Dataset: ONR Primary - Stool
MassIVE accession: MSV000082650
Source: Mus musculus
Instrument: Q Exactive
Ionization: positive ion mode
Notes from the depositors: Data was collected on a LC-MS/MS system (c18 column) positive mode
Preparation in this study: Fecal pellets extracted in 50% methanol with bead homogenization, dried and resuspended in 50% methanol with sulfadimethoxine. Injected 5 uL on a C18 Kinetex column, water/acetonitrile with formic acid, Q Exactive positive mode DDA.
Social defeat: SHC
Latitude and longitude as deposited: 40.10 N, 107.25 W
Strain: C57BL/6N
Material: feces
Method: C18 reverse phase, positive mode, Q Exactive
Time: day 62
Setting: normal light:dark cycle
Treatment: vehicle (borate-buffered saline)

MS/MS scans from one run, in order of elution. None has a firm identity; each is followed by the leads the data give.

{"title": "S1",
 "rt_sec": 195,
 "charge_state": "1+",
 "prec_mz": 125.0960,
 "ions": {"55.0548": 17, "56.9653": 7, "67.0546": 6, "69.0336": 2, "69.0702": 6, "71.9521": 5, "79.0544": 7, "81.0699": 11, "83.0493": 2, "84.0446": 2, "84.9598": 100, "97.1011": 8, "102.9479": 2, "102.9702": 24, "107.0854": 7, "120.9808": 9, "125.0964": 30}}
Likely formula C8H12O ([M+H]+, ion C8H13O+). Much of the strong signal is not assigned to this ion.

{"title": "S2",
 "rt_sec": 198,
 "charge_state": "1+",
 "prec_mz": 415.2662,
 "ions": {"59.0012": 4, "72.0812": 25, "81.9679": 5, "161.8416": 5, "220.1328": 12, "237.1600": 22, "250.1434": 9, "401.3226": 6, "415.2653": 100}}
Fragments with one fitting formula: 72.0812 C4H10N+. No formula scored well. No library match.

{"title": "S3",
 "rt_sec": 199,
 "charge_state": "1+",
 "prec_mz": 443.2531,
 "ions": {"107.0492": [25, "C7H7O+"], "116.1071": [5, "C6H14NO+"], "130.1226": [53, "C7H16NO+"], "206.1174": [100, "C12H16NO2+"], "277.1912": [21, "C16H25N2O2+"], "278.1747": [9, "C16H24NO3+"], "284.8840": 5, "295.2011": [30, "C16H27N2O3+"], "303.2030": 5, "310.8983": 5, "443.2587": [21, "C25H35N2O5+ precursor"]}}
Likely formula C25H34N2O5 ([M+H]+, ion C25H35N2O5+).
Structure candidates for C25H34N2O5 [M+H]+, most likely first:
  O=C(CCc1ccc(O)cc1)NCCCN(CCCCO)C(=O)CCc1ccc(O)cc1 (in silico), p=0.18
  something else, p=0.82

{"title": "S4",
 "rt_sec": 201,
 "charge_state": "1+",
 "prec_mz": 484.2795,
 "ions": {"72.0811": 2, "100.0758": [5, "C5H10NO+"], "107.0490": [10, "C7H7O+"], "110.0711": [6, "C5H8N3+"], "113.1073": 3, "114.0912": [8, "C6H12NO+"], "149.0596": 3, "156.0770": 3, "171.1490": [6, "C9H19N2O+"], "205.1329": [6, "C12H17N2O+"], "206.1176": [100, "C12H16NO2+"], "277.1911": [21, "C16H25N2O2+"], "318.2177": [68, "C18H28N3O2+"], "319.2022": [6, "C18H27N2O3+"], "336.2276": [31, "C18H30N3O3+"]}}
Tentatively CC(=O)NCCCCN(CCCNC(=O)CCc1ccc(O)cc1)C(=O)CCc1ccc(O)cc1 (C27H37N3O5, [M+H]+). Likely class: Phenols.
Structure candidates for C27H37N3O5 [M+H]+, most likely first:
  CC(=O)NCCCCN(CCCNC(=O)CCc1ccc(O)cc1)C(=O)CCc1ccc(O)cc1, p=0.66
  something else, p=0.34

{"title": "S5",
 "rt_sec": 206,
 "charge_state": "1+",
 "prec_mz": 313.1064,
 "ions": {"84.0810": 3, "221.0960": [14, "C16H13O+ (C2H4O4 lost)"], "225.0917": [16, "C15H13O2+ (C3H4O3 lost)"], "247.0754": 3, "249.0906": [29, "C17H13O2+ (CH2O2 + H2O lost)"], "253.0856": [31, "C16H13O3+ (C2H4O2 lost)"], "267.1009": [61, "C17H15O3+ (CH2O2 lost)"], "277.0871": [4, "C18H13O3+ (2 H2O lost)"], "295.0960": [100, "C18H15O4+ (H2O lost)"], "296.0981": 3, "310.9224": 4, "313.1039": [30, "C18H17O5+ precursor"]}}
Likely formula C18H16O5 ([M+H]+, ion C18H17O5+).

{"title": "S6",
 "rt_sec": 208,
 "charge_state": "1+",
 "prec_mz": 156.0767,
 "ions": {"72.9374": 12, "74.9378": 6, "95.0605": [7, "C5H7N2+ (CH3NO2 lost)"], "104.9126": 6, "110.0714": [100, "C5H8N3+ (CH2O2 lost)"], "114.9643": 6, "115.9638": 12, "129.0695": 6, "131.9736": 7, "142.0775": 10, "156.0772": [24, "C6H10N3O2+ precursor"]}}
Tentatively histidine, NC(Cc1c[nH]cn1)C(=O)O (C6H9N3O2, [M+H]+).
Structure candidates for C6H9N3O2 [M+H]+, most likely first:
  histidine, NC(Cc1c[nH]cn1)C(=O)O, p=0.55
  3-(1-Pyrazolyl)-alanine, NC(Cn1cccn1)C(=O)O, p=0.06
  Cc1ncc(N)n1CC(=O)O (in silico), p=0.05
  something else, p=0.34

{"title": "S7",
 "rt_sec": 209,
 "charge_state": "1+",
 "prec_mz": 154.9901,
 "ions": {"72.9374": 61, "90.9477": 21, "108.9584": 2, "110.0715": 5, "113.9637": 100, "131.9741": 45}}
Reads as inorganic or metal-containing ion.

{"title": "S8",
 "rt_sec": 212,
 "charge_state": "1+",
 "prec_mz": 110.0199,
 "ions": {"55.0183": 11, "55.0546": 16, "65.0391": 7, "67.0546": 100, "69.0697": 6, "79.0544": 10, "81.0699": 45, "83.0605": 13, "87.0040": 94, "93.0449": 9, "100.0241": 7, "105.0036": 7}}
Likely magnesium adduct ion: MgC2H4N3O+. This scan alone may not settle the call.

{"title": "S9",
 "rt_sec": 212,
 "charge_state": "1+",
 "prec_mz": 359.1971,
 "ions": {"168.0809": [8, "C12H10N+"], "296.1627": 12, "324.1579": 39, "342.1695": [100, "C20H24NO4+ (NH3 lost)"], "343.1740": 12, "359.1958": [8, "C20H27N2O4+ precursor"]}}
Likely formula C20H26N2O4 ([M+H]+, ion C20H27N2O4+). This scan alone may not settle the call.
Structure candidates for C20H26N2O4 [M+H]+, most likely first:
  O=C(O)CCCCCCCC1NC(C(=O)O)Cc2c1[nH]c1ccccc21 (in silico), p=0.14
  something else, p=0.86

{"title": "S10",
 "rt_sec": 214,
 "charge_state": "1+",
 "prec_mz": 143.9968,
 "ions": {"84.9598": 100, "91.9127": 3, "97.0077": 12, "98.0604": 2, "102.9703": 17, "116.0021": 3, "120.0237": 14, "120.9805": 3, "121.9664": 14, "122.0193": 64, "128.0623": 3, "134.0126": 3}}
Reads as inorganic or metal-containing ion. This scan alone may not settle the call.

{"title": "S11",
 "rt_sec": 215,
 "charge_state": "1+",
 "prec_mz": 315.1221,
 "ions": {"81.0699": 3, "107.0492": [61, "C7H7O+"], "121.0650": 4, "123.0440": [22, "C7H7O2+"], "133.0647": [61, "C9H9O+"], "134.0696": 2, "145.0650": 3, "149.0597": [100, "C9H9O2+"], "150.0631": 3, "161.0594": [11, "C10H9O2+"], "165.0548": [7, "C9H9O3+"], "175.0761": 2, "251.1068": 2, "261.0896": 4, "279.1009": [26, "C18H15O3+ (2 H2O lost)"], "294.3348": 2, "297.1116": [16, "C18H17O4+ (H2O lost)"], "315.1208": [16, "C18H19O5+ precursor"]}}
Likely formula C18H18O5 ([M+H]+, ion C18H19O5+).
Structure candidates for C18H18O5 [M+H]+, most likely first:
  4-Hydroxyenterolactone, O=C1OCC(Cc2cccc(O)c2)C1Cc1ccc(O)c(O)c1, p=0.23
  4'-Hydroxyenterolactone, O=C1OCC(Cc2ccc(O)c(O)c2)C1Cc1cccc(O)c1, p=0.20
  5-Hydroxyenterolactone, O=C1OCC(Cc2cccc(O)c2)C1Cc1cc(O)cc(O)c1, p=0.06
  2'-Hydroxyenterolactone, O=C1OCC(Cc2cccc(O)c2O)C1Cc1cccc(O)c1, p=0.05
  something else, p=0.46

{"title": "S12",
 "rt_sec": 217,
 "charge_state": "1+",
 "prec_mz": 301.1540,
 "ions": {"77.8785": 5, "145.1009": [6, "C11H13+"], "148.0757": [100, "C9H10NO+"], "184.9534": 6, "190.9507": 7, "195.1166": [5, "C15H15+"], "227.1188": [8, "C14H15N2O+ (C3H6O2 lost)"], "241.0962": [12, "C14H13N2O2+ (C3H8O lost)"], "255.1124": [82, "C15H15N2O2+ (C2H6O lost)"], "258.8528": 5, "273.1593": [11, "C16H21N2O2+ (CO lost)"], "283.1058": 7, "301.1529": [22, "C17H21N2O3+ precursor"]}}
Composition C17H21N2O3+; not identified further. This scan alone may not settle the call.

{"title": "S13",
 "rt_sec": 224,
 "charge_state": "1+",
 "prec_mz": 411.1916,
 "ions": {"75.0444": [5, "C3H7O2+"], "91.9129": 6, "117.0330": [6, "C8H5O+"], "145.0286": [10, "C9H5O2+"], "147.0441": [27, "C9H7O2+ coumaroyl acylium"], "177.0546": [100, "C10H9O3+ feruloyl acylium"], "235.1438": [22, "C13H19N2O2+ (piece *NCCCCNC(=O)C=Cc1ccc(O)cc1)"], "248.8753": 5, "265.1559": [11, "C14H21N2O3+"], "385.7406": 6}}
Likely COc1cc(C=CC(=O)NCCCCNC(=O)C=Cc2ccc(O)cc2)ccc1O (C23H26N2O5, [M+H]+). Likely class: Cinnamic acids and derivatives.
Structure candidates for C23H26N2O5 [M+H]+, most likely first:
  COc1cc(C=CC(=O)NCCCCNC(=O)C=Cc2ccc(O)cc2)ccc1O, p=0.71
  Coumaroyl feruloylputrescine, COc1cc(C=CC(=O)N(CCCCN)C(=O)C=Cc2ccc(O)cc2)ccc1O, p=0.04
  something else, p=0.25

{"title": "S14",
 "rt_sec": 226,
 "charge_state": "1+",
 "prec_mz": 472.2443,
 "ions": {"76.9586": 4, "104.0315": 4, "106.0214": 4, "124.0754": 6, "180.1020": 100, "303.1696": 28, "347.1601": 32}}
Ranked ion formulas (unconfirmed): C25H34N3O6+ (80% of fragment height). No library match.

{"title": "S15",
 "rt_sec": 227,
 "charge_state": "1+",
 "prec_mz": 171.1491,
 "ions": {"55.0548": [12, "C4H7+"], "69.0340": [5, "C4H5O+"], "72.0447": [53, "C3H6NO+ (C6H13N lost)"], "75.0226": 6, "79.0833": 6, "82.0468": 5, "83.0858": [9, "C6H11+ (C3H8N2O lost)"], "89.0711": [100, "C3H9N2O+ (C6H10 lost)"], "89.9397": 7, "91.9131": 7, "97.1015": [6, "C7H13+ (C2H6N2O lost)"], "107.9501": 7, "125.9611": 11, "129.0690": 6, "130.9667": 13, "143.0857": 8, "148.9771": 34, "156.0929": 11, "171.1493": [99, "C9H19N2O+ precursor"]}}
Tentatively 3-Cyclohexyl-1,1-dimethylurea, CN(C)C(=O)NC1CCCCC1 or a related isomer (C9H18N2O, [M+H]+).
Structure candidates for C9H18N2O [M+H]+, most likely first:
  3-Cyclohexyl-1,1-dimethylurea, CN(C)C(=O)NC1CCCCC1, p=0.46
  something else, p=0.54

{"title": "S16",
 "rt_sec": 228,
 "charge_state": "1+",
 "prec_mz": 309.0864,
 "ions": {"206.0843": 5, "235.0874": 3, "263.0814": [100, "C16H11N2O2+ (CH2O2 lost)"], "264.0842": 7, "281.0916": [43, "C16H13N2O3+ (CO lost)"], "309.0865": [94, "C17H13N2O4+ precursor"]}}
Likely Flazin, O=C(O)c1cc2c([nH]c3ccccc32)c(-c2ccc(CO)o2)n1 (C17H12N2O4, [M+H]+).
Structure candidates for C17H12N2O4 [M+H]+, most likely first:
  Flazin, O=C(O)c1cc2c([nH]c3ccccc32)c(-c2ccc(CO)o2)n1, p=0.75
  something else, p=0.25
